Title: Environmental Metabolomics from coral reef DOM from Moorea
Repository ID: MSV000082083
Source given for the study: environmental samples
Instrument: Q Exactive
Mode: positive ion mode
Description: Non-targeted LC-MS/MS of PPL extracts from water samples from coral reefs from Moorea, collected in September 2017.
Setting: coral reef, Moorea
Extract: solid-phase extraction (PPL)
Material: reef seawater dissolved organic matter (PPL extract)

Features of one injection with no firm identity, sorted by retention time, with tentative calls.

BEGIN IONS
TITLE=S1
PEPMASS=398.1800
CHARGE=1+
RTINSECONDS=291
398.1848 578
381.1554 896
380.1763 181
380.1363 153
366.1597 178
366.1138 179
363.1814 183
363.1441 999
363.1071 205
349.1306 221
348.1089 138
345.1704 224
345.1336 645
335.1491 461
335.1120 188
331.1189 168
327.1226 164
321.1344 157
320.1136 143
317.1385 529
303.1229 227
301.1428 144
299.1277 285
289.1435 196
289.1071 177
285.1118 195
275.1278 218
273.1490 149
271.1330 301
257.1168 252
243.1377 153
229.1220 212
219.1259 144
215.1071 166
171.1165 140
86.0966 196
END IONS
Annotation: Losses from the precursor: H2O + NH3 to 363.1441. Candidate ion formulas, none certain: C19H28NO8+ (80% of fragment height). If C19H28NO8+: assigned ions: 381.1554 C19H25O8+, 363.1441 C19H23O7+, 345.1336 C19H21O6+, 317.1385 C18H21O5+.

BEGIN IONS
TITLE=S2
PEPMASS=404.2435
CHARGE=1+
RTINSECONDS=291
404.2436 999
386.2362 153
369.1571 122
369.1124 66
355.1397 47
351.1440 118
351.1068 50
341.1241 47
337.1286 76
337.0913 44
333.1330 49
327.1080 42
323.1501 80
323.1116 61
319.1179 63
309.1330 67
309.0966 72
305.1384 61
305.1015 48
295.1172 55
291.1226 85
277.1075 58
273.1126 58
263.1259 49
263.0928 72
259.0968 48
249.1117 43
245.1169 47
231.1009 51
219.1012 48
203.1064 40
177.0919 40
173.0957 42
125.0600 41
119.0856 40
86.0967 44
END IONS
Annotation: By mass alone: 125.0600 C7H9O2+, 119.0856 C9H11+, 86.0967 C5H12N+. Often a marker: 86.0967 (leucine or isoleucine immonium); isomers are possible.

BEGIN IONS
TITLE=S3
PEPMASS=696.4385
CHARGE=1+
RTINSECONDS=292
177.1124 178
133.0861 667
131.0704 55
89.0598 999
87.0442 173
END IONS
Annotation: Peaks explained: 177.1124 C8H17O4+, 133.0861 C6H13O3+, 89.0598 C4H9O2+. Likely HO-PEG15-OH, OCCOCCOCCOCCOCCOCCOCCOCCOCCOCCOCCOCCOCCOCCOCCO (C30H62O16, [M+NH4]+). Likely class: Organooxygen compounds.
Possible structures for C30H62O16 [M+NH4]+ (probability): HO-PEG15-OH, OCCOCCOCCOCCOCCOCCOCCOCCOCCOCCOCCOCCOCCOCCOCCO, p=0.89; something else, p=0.11

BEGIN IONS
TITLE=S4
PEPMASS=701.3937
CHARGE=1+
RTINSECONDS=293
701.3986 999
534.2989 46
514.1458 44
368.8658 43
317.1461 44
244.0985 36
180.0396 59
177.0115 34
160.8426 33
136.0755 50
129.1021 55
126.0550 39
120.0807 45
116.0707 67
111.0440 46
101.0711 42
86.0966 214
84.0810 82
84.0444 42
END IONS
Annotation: By mass alone: 136.0755 C8H10NO+, 129.1021 C6H13N2O+, 120.0807 C8H10N+, 116.0707 C5H10NO2+, 111.0440 C6H7O2+, 86.0966 C5H12N+, 84.0810 C5H10N+, 84.0444 C4H6NO+. Often a marker: 136.0755 (tyrosine immonium), 120.0807 (phenylalanine immonium), 86.0966 (leucine or isoleucine immonium); isomers are possible.

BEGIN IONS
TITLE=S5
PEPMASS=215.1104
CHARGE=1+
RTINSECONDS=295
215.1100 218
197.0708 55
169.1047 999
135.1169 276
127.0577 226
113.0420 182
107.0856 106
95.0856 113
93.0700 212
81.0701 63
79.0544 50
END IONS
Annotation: Losses from the precursor: CH2O2 to 169.1047. Likely formula C11H18O2S ([M+H]+, ion C11H19O2S+).

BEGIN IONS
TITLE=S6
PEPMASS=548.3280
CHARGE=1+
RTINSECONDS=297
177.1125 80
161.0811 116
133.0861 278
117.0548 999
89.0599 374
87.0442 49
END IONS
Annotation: Fragment formulas: 161.0811 C7H13O4+, 133.0861 C6H13O3+, 117.0548 C5H9O3+, 89.0599 C4H9O2+. Likely COC(=O)COCCOCCOCCOCCOCCOCCOCCOCCOCCOCCO (C23H46O13, [M+NH4]+). Likely class: Carboxylic acids and derivatives.
Possible structures for C23H46O13 [M+NH4]+ (probability): COC(=O)COCCOCCOCCOCCOCCOCCOCCOCCOCCOCCO, p=0.73; O=C(O)CCOCCOCCOCCOCCOCCOCCOCCOCCOCCOCCO, p=0.04; something else, p=0.23

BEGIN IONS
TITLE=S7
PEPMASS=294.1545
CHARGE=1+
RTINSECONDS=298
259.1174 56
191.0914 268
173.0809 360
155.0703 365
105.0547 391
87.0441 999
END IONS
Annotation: Main product ions: 259.1174 C12H19O6+, 191.0914 C8H15O5+, 173.0809 C8H13O4+, 155.0703 C8H11O3+, 105.0547 C4H9O3+, 87.0441 C4H7O2+. Tentatively 3R-[3R-(3R-Hydroxybutyryloxy)-butyryloxy)buteric acid, CC(O)CC(=O)OC(C)CC(=O)OC(C)CC(=O)O (C12H20O7, [M+NH4]+). Likely class: Carboxylic acids and derivatives.
Possible structures for C12H20O7 [M+NH4]+ (probability): 3R-[3R-(3R-Hydroxybutyryloxy)-butyryloxy)buteric acid, CC(O)CC(=O)OC(C)CC(=O)OC(C)CC(=O)O, p=0.70; something else, p=0.30

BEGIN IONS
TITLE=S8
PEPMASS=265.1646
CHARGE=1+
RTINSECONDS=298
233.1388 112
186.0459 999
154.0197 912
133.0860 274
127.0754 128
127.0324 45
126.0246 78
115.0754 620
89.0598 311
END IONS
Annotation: Losses from the precursor: CH4O to 233.1388. Best ion formula, uncertain: C12H25O6+. This scan alone may not settle the call. Some main peaks are unassigned, so the spectrum may be mixed.

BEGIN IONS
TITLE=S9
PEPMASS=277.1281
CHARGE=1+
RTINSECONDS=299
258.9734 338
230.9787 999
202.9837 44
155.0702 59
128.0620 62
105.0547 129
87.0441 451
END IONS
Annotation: Composition C12H21O7+; not identified further. This scan alone may not settle the call. Some main peaks are unassigned, so the spectrum may be mixed.

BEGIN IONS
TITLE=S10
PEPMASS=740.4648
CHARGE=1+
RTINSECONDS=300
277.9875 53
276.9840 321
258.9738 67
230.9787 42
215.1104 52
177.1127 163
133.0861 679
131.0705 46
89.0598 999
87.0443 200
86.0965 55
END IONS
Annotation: Peaks explained: 133.0861 C6H13O3+, 89.0598 C4H9O2+. Likely HO-PEG16-OH, OCCOCCOCCOCCOCCOCCOCCOCCOCCOCCOCCOCCOCCOCCOCCOCCO (C32H66O17, [M+NH4]+). Likely class: Organooxygen compounds.
Possible structures for C32H66O17 [M+NH4]+ (probability): HO-PEG16-OH, OCCOCCOCCOCCOCCOCCOCCOCCOCCOCCOCCOCCOCCOCCOCCOCCO, p=0.81; something else, p=0.19

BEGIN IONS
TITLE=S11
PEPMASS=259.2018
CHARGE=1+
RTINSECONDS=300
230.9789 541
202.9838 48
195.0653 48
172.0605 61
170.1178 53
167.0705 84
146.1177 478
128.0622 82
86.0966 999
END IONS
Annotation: Main product ions: 170.1178 C9H16NO2+, 146.1177 C7H16NO2+, 86.0966 C5H12N+. Tentatively Leu-leu-ome, COC(=O)C(CC(C)C)NC(=O)C(N)CC(C)C or a related isomer (C13H26N2O3, [M+H]+). Likely class: Carboxylic acids and derivatives.

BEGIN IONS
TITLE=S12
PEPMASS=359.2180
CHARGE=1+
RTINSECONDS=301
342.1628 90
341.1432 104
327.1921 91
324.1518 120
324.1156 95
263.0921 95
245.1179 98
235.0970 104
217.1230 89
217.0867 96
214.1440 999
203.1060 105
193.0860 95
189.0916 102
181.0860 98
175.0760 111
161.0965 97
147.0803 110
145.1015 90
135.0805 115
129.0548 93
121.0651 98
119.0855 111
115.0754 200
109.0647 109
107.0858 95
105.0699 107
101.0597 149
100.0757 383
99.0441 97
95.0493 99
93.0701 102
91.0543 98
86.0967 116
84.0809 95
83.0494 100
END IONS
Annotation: Assigned ions: 214.1440 C11H20NO3+, 100.0757 C5H10NO+. Likely formula C17H30N2O6 ([M+H]+, ion C17H31N2O6+).

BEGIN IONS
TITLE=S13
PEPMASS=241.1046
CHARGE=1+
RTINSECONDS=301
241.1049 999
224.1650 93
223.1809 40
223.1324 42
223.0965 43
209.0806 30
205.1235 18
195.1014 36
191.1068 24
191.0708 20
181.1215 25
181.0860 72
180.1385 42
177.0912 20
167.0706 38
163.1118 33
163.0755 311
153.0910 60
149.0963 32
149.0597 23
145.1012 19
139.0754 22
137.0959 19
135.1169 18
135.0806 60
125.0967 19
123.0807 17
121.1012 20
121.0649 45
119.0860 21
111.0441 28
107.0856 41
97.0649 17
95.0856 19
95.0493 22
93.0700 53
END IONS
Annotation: Peaks explained: 181.0860 C10H13O3+, 163.0755 C10H11O2+, 153.0910 C9H13O2+, 135.0806 C9H11O+. Likely formula C10H18O5 ([M+Na]+, ion C10H18NaO5+).

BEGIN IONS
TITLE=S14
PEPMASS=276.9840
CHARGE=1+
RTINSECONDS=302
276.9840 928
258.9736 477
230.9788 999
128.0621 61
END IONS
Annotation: Reads as inorganic or metal-containing ion.

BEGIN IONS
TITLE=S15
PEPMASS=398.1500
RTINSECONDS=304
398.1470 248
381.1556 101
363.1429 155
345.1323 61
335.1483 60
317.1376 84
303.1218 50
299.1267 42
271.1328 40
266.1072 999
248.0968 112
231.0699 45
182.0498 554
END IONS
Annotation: Losses from the precursor: C5H8O4 to 266.1072. Fragments: 266.1072 C11H16N5OS+, 248.0968 C11H14N5S+, 231.0699 C11H11N4S+, 182.0498 C6H8N5S+. Tentatively 2-Methylthioribosyl-trans-zeatin, CSc1nc(NCC=C(C)CO)c2ncn(C3OC(CO)C(O)C3O)c2n1 or a related isomer (C16H23N5O5S, [M+H]+).
Possible structures for C16H23N5O5S [M+H]+ (probability): 2-Methylthioribosyl-trans-zeatin, CSc1nc(NCC=C(C)CO)c2ncn(C3OC(CO)C(O)C3O)c2n1, p=0.27; something else, p=0.73

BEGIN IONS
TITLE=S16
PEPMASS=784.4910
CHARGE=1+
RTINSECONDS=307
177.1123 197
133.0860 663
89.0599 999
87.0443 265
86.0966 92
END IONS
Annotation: Assigned ions: 177.1123 C8H17O4+, 133.0860 C6H13O3+, 89.0599 C4H9O2+, 87.0443 C4H7O2+. Likely HO-PEG17-OH, OCCOCCOCCOCCOCCOCCOCCOCCOCCOCCOCCOCCOCCOCCOCCOCCOCCO (C34H70O18, [M+NH4]+). Likely class: Organooxygen compounds.
Possible structures for C34H70O18 [M+NH4]+ (probability): HO-PEG17-OH, OCCOCCOCCOCCOCCOCCOCCOCCOCCOCCOCCOCCOCCOCCOCCOCCOCCO, p=0.86; something else, p=0.14
